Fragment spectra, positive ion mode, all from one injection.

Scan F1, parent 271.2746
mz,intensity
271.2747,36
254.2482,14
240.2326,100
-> Tentatively N-[3-(methylamino)propyl]dodecanamide, CCCCCCCCCCCC(=O)NCCCNC or a related isomer (C16H34N2O, [M+H]+). Confidence 0.67. It comes off at 4.3 min.
Candidates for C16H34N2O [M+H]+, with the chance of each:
  N-[3-(methylamino)propyl]dodecanamide, CCCCCCCCCCCC(=O)NCCCNC, p=67%
  not listed, p=33%
Assigned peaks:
  240.2326: C15H30NO+ (loss of CH5N)
  254.2482: C16H32NO+ (loss of NH3)
  271.2747: C16H35N2O+ precursor

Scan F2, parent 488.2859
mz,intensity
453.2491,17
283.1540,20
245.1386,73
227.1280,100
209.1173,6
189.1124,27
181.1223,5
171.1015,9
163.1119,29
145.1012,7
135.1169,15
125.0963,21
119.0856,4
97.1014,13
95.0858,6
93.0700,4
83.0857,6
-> Tentative composition C24H42NO9+. This ion alone may not settle the call. Confidence 0.69. It comes off at 4.3 min.
Assigned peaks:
  83.0857: C6H11+
  93.0700: C7H9+
  95.0858: C7H11+
  97.1014: C7H13+
  119.0856: C9H11+
  125.0963: C8H13O+
  135.1169: C10H15+
  145.1012: C11H13+
  163.1119: C11H15O+
  171.1015: C9H15O3+
  181.1223: C11H17O2+
  189.1124: C9H17O4+
  209.1173: C12H17O3+
  227.1280: C12H19O4+
  245.1386: C12H21O5+
  283.1540: C15H23O5+
  453.2491: C24H37O8+ (loss of H2O + NH3)

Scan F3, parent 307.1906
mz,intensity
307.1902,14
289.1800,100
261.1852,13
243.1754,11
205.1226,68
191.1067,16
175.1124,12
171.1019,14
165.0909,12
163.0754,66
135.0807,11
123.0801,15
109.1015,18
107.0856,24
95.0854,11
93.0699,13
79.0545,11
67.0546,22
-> A weak lead: FA 18:5;O2, C18H26O4, [M+H]+. Confidence 0.66. It comes off at 4.3 min.
Assigned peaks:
  67.0546: C5H7+
  79.0545: C6H7+
  93.0699: C7H9+
  95.0854: C7H11+
  107.0856: C8H11+
  109.1015: C8H13+
  123.0801: C8H11O+
  135.0807: C9H11O+
  163.0754: C10H11O2+
  165.0909: C10H13O2+
  171.1019: C9H15O3+
  175.1124: C12H15O+
  191.1067: C12H15O2+
  205.1226: C13H17O2+
  243.1754: C17H23O+ (loss of CH2O2 + H2O)
  261.1852: C17H25O2+ (loss of CH2O2)
  289.1800: C18H25O3+ (loss of H2O)
  307.1902: C18H27O4+ precursor

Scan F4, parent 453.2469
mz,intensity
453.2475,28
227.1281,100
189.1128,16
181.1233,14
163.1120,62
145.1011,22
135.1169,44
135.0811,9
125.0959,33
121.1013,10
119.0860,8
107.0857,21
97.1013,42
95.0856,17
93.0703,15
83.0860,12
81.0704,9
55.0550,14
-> The ion at 227.1281 would be the monomer if this is a proton-bound dimer. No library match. No confident formula. By mass alone: 163.1120 C11H15O+, 145.1011 C11H13+, 135.1169 C10H15+, 135.0811 C9H11O+, 125.0959 C8H13O+, 121.1013 C9H13+, 119.0860 C9H11+, 107.0857 C8H11+, 97.1013 C7H13+, 95.0856 C7H11+, 93.0703 C7H9+, 83.0860 C6H11+, 81.0704 C6H9+. It comes off at 4.4 min.

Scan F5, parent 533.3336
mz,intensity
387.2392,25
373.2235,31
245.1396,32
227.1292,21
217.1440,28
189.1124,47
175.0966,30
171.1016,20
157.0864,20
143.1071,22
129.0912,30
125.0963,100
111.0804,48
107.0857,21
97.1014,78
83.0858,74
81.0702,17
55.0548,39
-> Tentative composition C27H49O10+. It comes off at 4.4 min.
Assigned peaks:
  55.0548: C4H7+
  81.0702: C6H9+
  83.0858: C6H11+
  97.1014: C7H13+
  107.0857: C8H11+
  111.0804: C7H11O+
  125.0963: C8H13O+
  129.0912: C7H13O2+
  143.1071: C8H15O2+
  157.0864: C8H13O3+
  171.1016: C9H15O3+
  175.0966: C8H15O4+
  189.1124: C9H17O4+
  217.1440: C11H21O4+
  245.1396: C12H21O5+
  373.2235: C19H33O7+
  387.2392: C20H35O7+

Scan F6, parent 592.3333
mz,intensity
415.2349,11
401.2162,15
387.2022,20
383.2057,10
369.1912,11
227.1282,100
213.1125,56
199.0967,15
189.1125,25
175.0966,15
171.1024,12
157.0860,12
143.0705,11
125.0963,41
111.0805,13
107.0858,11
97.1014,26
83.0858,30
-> Tentative composition C28H50NO12+. It comes off at 4.4 min.
Assigned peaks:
  83.0858: C6H11+
  97.1014: C7H13+
  107.0858: C8H11+
  111.0805: C7H11O+
  125.0963: C8H13O+
  143.0705: C7H11O3+
  157.0860: C8H13O3+
  171.1024: C9H15O3+
  175.0966: C8H15O4+
  189.1125: C9H17O4+
  199.0967: C10H15O4+
  213.1125: C11H17O4+
  227.1282: C12H19O4+
  369.1912: C19H29O7+
  387.2022: C19H31O8+

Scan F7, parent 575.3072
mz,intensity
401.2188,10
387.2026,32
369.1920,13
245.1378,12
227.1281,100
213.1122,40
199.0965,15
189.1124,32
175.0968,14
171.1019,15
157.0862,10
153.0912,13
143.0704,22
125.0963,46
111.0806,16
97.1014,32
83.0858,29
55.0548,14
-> Tentative composition C28H47O12+. It comes off at 4.4 min.
Assigned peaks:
  55.0548: C4H7+
  83.0858: C6H11+
  97.1014: C7H13+
  111.0806: C7H11O+
  125.0963: C8H13O+
  143.0704: C7H11O3+
  153.0912: C9H13O2+
  157.0862: C8H13O3+
  171.1019: C9H15O3+
  175.0968: C8H15O4+
  189.1124: C9H17O4+
  199.0965: C10H15O4+
  213.1122: C11H17O4+
  227.1281: C12H19O4+
  245.1378: C12H21O5+
  369.1920: C19H29O7+
  387.2026: C19H31O8+
  401.2188: C20H33O8+

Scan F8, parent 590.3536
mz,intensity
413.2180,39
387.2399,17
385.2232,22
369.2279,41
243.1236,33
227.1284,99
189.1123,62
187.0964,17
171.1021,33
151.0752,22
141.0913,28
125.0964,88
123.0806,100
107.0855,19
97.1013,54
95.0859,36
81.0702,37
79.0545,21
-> Tentative composition C29H52NO11+. Confidence 0.67. It comes off at 4.6 min.
Assigned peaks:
  79.0545: C6H7+
  81.0702: C6H9+
  95.0859: C7H11+
  97.1013: C7H13+
  107.0855: C8H11+
  123.0806: C8H11O+
  125.0964: C8H13O+
  141.0913: C8H13O2+
  151.0752: C9H11O2+
  171.1021: C9H15O3+
  187.0964: C9H15O4+
  189.1123: C9H17O4+
  227.1284: C12H19O4+
  243.1236: C12H19O5+
  369.2279: C20H33O6+
  385.2232: C20H33O7+
  413.2180: C21H33O8+

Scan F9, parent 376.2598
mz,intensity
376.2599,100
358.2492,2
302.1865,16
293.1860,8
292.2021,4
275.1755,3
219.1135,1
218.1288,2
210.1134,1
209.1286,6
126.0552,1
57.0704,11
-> Likely CC(C)(C)C(=O)Nc1cc(NC(=O)C(C)(C)C)cc(NC(=O)C(C)(C)C)c1 (C21H33N3O3, [M+H]+). Confidence 0.75. It comes off at 4.6 min.
Candidates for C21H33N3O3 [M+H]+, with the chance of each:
  CC(C)(C)C(=O)Nc1cc(NC(=O)C(C)(C)C)cc(NC(=O)C(C)(C)C)c1, p=75%
  not listed, p=25%
Assigned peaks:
  57.0704: C4H9+ from *C(C)(C)C
  126.0552: C6H8NO2+
  209.1286: C11H17N2O2+
  210.1134: C11H16NO3+
  218.1288: C12H16N3O+
  219.1135: C12H15N2O2+
  275.1755: C16H23N2O2+ from *c1cc(NC(=O)C(C)(C)C)cc(NC(=O)C(C)(C)C)c1
  292.2021: C16H26N3O2+ from *Nc1cc(NC(=O)C(C)(C)C)cc(NC(=O)C(C)(C)C)c1
  293.1860: C16H25N2O3+ (loss of C5H9N)
  302.1865: C17H24N3O2+ (loss of C4H10O)
  358.2492: C21H32N3O2+ (loss of H2O)
  376.2599: C21H34N3O3+ precursor

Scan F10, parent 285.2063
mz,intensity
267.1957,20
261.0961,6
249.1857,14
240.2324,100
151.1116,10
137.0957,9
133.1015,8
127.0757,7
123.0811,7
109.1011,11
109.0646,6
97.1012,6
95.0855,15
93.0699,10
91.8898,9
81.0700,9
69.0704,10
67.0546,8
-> Ion formula C16H29O4+; adduct and structure open. It comes off at 4.6 min.

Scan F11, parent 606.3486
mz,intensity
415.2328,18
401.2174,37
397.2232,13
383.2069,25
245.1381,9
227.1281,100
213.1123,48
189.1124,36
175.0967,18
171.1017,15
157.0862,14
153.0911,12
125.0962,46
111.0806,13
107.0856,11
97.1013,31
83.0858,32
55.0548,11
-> Tentative composition C29H52NO12+. It comes off at 4.6 min.
Assigned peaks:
  55.0548: C4H7+
  83.0858: C6H11+
  97.1013: C7H13+
  107.0856: C8H11+
  111.0806: C7H11O+
  125.0962: C8H13O+
  153.0911: C9H13O2+
  157.0862: C8H13O3+
  171.1017: C9H15O3+
  175.0967: C8H15O4+
  189.1124: C9H17O4+
  213.1123: C11H17O4+
  227.1281: C12H19O4+
  245.1381: C12H21O5+
  383.2069: C20H31O7+
  397.2232: C21H33O7+
  401.2174: C20H33O8+
  415.2328: C21H35O8+

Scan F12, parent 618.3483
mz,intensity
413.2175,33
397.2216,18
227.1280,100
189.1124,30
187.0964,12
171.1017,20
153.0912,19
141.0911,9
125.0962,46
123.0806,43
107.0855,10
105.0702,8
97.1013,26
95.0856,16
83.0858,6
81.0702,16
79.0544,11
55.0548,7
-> Tentative composition C30H52NO12+. This ion alone may not settle the call. Confidence 0.74. It comes off at 4.6 min.
Assigned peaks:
  55.0548: C4H7+
  79.0544: C6H7+
  81.0702: C6H9+
  83.0858: C6H11+
  95.0856: C7H11+
  97.1013: C7H13+
  105.0702: C8H9+
  107.0855: C8H11+
  123.0806: C8H11O+
  125.0962: C8H13O+
  141.0911: C8H13O2+
  153.0912: C9H13O2+
  171.1017: C9H15O3+
  187.0964: C9H15O4+
  189.1124: C9H17O4+
  227.1280: C12H19O4+
  397.2216: C21H33O7+
  413.2175: C21H33O8+

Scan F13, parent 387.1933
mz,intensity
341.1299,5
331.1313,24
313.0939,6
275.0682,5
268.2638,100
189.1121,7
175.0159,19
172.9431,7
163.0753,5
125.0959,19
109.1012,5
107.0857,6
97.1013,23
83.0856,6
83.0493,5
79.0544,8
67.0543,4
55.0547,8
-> Tentative composition C21H27N2O5+. This scan alone may not settle the call. Some main peaks are unassigned, so the spectrum may be mixed. It comes off at 4.6 min.

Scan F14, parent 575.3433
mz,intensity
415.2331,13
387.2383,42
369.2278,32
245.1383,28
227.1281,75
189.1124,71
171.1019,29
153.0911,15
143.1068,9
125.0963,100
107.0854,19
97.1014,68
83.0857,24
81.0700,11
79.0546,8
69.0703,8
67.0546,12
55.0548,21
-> Tentative composition C29H51O11+. It comes off at 4.7 min.
Assigned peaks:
  55.0548: C4H7+
  67.0546: C5H7+
  69.0703: C5H9+
  79.0546: C6H7+
  81.0700: C6H9+
  83.0857: C6H11+
  97.1014: C7H13+
  107.0854: C8H11+
  125.0963: C8H13O+
  143.1068: C8H15O2+
  153.0911: C9H13O2+
  171.1019: C9H15O3+
  189.1124: C9H17O4+
  227.1281: C12H19O4+
  245.1383: C12H21O5+
  369.2278: C20H33O6+
  387.2383: C20H35O7+
  415.2331: C21H35O8+

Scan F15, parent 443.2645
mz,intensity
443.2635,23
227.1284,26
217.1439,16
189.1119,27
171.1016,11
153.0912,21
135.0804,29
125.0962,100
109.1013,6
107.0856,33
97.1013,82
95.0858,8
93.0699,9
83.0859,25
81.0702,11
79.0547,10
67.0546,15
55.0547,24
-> Tentative composition C23H39O8+. Confidence 0.78. It comes off at 4.7 min.
Assigned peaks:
  55.0547: C4H7+
  67.0546: C5H7+
  79.0547: C6H7+
  81.0702: C6H9+
  83.0859: C6H11+
  93.0699: C7H9+
  95.0858: C7H11+
  97.1013: C7H13+
  107.0856: C8H11+
  109.1013: C8H13+
  125.0962: C8H13O+
  135.0804: C9H11O+
  153.0912: C9H13O2+
  171.1016: C9H15O3+
  189.1119: C9H17O4+
  217.1439: C11H21O4+
  227.1284: C12H19O4+
  443.2635: C23H39O8+ precursor

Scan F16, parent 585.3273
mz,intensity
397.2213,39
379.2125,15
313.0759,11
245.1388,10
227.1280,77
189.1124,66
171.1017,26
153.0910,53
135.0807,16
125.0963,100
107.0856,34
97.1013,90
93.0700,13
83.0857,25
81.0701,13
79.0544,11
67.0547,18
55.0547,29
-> Tentative composition C30H49O11+. It comes off at 4.7 min.
Assigned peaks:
  55.0547: C4H7+
  67.0547: C5H7+
  79.0544: C6H7+
  81.0701: C6H9+
  83.0857: C6H11+
  93.0700: C7H9+
  97.1013: C7H13+
  107.0856: C8H11+
  125.0963: C8H13O+
  135.0807: C9H11O+
  153.0910: C9H13O2+
  171.1017: C9H15O3+
  189.1124: C9H17O4+
  227.1280: C12H19O4+
  245.1388: C12H21O5+
  379.2125: C21H31O6+

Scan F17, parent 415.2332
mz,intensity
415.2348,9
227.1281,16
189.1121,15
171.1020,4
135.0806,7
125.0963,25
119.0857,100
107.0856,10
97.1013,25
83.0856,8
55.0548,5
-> Ion formula C21H35O8+; adduct and structure open. This scan alone may not settle the call. Confidence 0.92. It comes off at 4.7 min.
Assigned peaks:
  55.0548: C4H7+
  83.0856: C6H11+
  97.1013: C7H13+
  107.0856: C8H11+
  119.0857: C9H11+
  125.0963: C8H13O+
  135.0806: C9H11O+
  171.1020: C9H15O3+
  189.1121: C9H17O4+
  227.1281: C12H19O4+
  415.2348: C21H35O8+ precursor

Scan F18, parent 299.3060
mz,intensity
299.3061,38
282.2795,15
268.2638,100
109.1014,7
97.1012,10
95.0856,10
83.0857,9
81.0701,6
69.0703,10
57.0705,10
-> Tentatively N-[3-(methylamino)propyl]tetradecanamide, CCCCCCCCCCCCCC(=O)NCCCNC or a related isomer (C18H38N2O, [M+H]+). Confidence 0.61. It comes off at 4.8 min.
Candidates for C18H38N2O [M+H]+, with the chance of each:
  N-[3-(methylamino)propyl]tetradecanamide, CCCCCCCCCCCCCC(=O)NCCCNC, p=61%
  not listed, p=39%
Assigned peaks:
  57.0705: C4H9+
  69.0703: C5H9+
  81.0701: C6H9+
  83.0857: C6H11+
  95.0856: C7H11+
  97.1012: C7H13+
  109.1014: C8H13+
  268.2638: C17H34NO+ (loss of CH5N)
  282.2795: C18H36NO+ (loss of NH3)
  299.3061: C18H39N2O+ precursor

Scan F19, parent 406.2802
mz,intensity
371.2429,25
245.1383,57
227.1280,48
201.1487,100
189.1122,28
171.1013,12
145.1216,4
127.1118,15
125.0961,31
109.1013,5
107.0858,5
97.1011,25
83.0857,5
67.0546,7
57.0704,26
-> Tentative composition C20H40NO7+. It comes off at 4.9 min.
Assigned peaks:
  57.0704: C4H9+
  67.0546: C5H7+
  83.0857: C6H11+
  97.1011: C7H13+
  107.0858: C8H11+
  109.1013: C8H13+
  125.0961: C8H13O+
  127.1118: C8H15O+
  145.1216: C8H17O2+
  171.1013: C9H15O3+
  189.1122: C9H17O4+
  201.1487: C11H21O3+
  245.1383: C12H21O5+
  371.2429: C20H35O6+ (loss of H2O + NH3)

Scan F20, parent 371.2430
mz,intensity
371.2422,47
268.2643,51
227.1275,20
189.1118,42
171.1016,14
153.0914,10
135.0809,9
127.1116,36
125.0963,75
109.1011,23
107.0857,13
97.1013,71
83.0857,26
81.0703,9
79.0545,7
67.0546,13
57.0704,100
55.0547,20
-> Tentative composition C20H35O6+. Confidence 0.77. It comes off at 4.9 min.
Assigned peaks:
  55.0547: C4H7+
  57.0704: C4H9+
  67.0546: C5H7+
  79.0545: C6H7+
  81.0703: C6H9+
  83.0857: C6H11+
  97.1013: C7H13+
  107.0857: C8H11+
  109.1011: C8H13+
  125.0963: C8H13O+
  127.1116: C8H15O+
  135.0809: C9H11O+
  153.0914: C9H13O2+
  171.1016: C9H15O3+
  189.1118: C9H17O4+
  227.1275: C12H19O4+
  371.2422: C20H35O6+ precursor

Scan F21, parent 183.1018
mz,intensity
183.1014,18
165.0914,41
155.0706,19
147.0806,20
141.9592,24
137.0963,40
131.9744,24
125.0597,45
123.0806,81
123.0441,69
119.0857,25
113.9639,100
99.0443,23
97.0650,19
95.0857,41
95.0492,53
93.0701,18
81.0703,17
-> Likely formula C10H14O3 ([M+H]+, ion C10H15O3+). Confidence 0.79. It comes off at 5.0 min.
Assigned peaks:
  81.0703: C6H9+
  93.0701: C7H9+ (loss of C3H6O3)
  95.0492: C6H7O+ (loss of C4H8O2)
  95.0857: C7H11+ (loss of C3H4O3)
  97.0650: C6H9O+ (loss of C4H6O2)
  99.0443: C5H7O2+ (loss of C5H8O)
  119.0857: C9H11+ (loss of CH2O2 + H2O)
  123.0441: C7H7O2+ (loss of C3H8O)
  123.0806: C8H11O+ (loss of C2H4O2)
  125.0597: C7H9O2+ (loss of C3H6O)
  137.0963: C9H13O+ (loss of CH2O2)
  147.0806: C10H11O+ (loss of 2 H2O)
  155.0706: C8H11O3+ (loss of C2H4)
  165.0914: C10H13O2+ (loss of H2O)
  183.1014: C10H15O3+ precursor

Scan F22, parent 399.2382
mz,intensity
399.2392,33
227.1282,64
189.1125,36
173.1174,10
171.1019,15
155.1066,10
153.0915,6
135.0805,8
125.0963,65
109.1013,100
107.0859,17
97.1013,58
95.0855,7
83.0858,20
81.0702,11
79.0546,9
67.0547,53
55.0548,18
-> Likely formula C21H34O7 ([M+H]+, ion C21H35O7+). Confidence 0.72. It comes off at 5.0 min.
Assigned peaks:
  55.0548: C4H7+
  67.0547: C5H7+
  79.0546: C6H7+
  81.0702: C6H9+
  83.0858: C6H11+
  95.0855: C7H11+
  97.1013: C7H13+
  107.0859: C8H11+
  109.1013: C8H13+
  125.0963: C8H13O+
  135.0805: C9H11O+
  153.0915: C9H13O2+
  155.1066: C9H15O2+
  171.1019: C9H15O3+
  173.1174: C9H17O3+
  189.1125: C9H17O4+
  227.1282: C12H19O4+
  399.2392: C21H35O7+ precursor

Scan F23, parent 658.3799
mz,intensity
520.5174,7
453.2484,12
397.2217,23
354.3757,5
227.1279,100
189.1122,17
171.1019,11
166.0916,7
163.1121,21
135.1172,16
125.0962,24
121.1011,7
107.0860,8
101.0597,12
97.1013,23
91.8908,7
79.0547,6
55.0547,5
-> Likely formula C33H52O12 ([M+NH4]+, ion C33H56NO12+). Confidence 0.75. It comes off at 5.0 min.
Assigned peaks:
  55.0547: C4H7+
  79.0547: C6H7+
  97.1013: C7H13+
  101.0597: C5H9O2+
  107.0860: C8H11+
  121.1011: C9H13+
  125.0962: C8H13O+
  135.1172: C10H15+
  163.1121: C11H15O+
  171.1019: C9H15O3+
  189.1122: C9H17O4+
  227.1279: C12H19O4+
  397.2217: C21H33O7+
  453.2484: C24H37O8+

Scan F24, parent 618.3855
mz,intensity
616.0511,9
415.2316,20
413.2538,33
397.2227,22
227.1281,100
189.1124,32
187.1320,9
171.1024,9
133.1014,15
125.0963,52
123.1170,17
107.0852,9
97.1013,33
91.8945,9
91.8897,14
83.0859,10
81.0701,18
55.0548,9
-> Tentative composition C31H56NO11+. It comes off at 5.1 min.
Assigned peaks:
  55.0548: C4H7+
  81.0701: C6H9+
  83.0859: C6H11+
  97.1013: C7H13+
  107.0852: C8H11+
  123.1170: C9H15+
  125.0963: C8H13O+
  133.1014: C10H13+
  171.1024: C9H15O3+
  189.1124: C9H17O4+
  227.1281: C12H19O4+
  397.2227: C21H33O7+
  413.2538: C22H37O7+

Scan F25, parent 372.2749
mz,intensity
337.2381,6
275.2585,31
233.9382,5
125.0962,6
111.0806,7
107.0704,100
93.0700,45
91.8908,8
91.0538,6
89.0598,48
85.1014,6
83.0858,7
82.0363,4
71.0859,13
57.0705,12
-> Tentative composition C20H38NO5+. The call may need more than this one scan. Confidence 0.52. It comes off at 5.1 min.
Assigned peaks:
  57.0705: C4H9+
  71.0859: C5H11+
  83.0858: C6H11+
  85.1014: C6H13+
  91.0538: C7H7+
  93.0700: C7H9+
  107.0704: C4H11O3+
  111.0806: C7H11O+
  125.0962: C8H13O+
  275.2585: C16H35O3+ (loss of C4H3NO2)
  337.2381: C20H33O4+ (loss of H2O + NH3)

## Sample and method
Organism: Homo sapiens
Acquired on: Q Exactive
Study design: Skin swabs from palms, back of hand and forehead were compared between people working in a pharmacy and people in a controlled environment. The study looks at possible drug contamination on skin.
Material: skin swab
Study: Pharm vs Control Skin study
